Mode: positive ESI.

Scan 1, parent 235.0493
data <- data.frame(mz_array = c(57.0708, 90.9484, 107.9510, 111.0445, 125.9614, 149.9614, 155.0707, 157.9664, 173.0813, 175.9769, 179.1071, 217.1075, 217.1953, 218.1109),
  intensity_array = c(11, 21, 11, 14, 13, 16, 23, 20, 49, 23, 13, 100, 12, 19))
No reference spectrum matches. No confident formula. Neutral losses: C3H9N to 175.9769. Low-mass fragments fit 111.0445 C6H7O2+, 57.0708 C4H9+. Observed at 0.4 min.

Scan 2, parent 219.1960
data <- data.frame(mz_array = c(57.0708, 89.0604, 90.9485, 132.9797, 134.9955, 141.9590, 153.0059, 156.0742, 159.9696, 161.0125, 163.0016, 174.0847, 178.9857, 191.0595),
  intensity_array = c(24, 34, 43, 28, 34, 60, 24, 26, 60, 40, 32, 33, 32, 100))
Ion formula probably C12H27O3+. Some main peaks are unassigned, so the spectrum may be mixed. Observed at 0.4 min.

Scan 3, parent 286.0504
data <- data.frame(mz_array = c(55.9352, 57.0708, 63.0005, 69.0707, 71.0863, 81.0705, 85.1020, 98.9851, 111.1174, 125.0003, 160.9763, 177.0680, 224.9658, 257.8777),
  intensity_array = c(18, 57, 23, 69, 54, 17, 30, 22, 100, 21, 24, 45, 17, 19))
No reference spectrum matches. No confident formula. Low-mass fragments fit 71.0863 C5H11+, 69.0707 C5H9+, 57.0708 C4H9+. Observed at 0.4 min.

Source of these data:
Source given for the study: environmental samples
Study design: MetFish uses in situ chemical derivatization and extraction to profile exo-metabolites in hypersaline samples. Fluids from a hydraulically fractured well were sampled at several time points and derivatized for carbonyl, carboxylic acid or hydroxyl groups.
Method: amino acid targeted analysis
Material: fracking fluid
Project: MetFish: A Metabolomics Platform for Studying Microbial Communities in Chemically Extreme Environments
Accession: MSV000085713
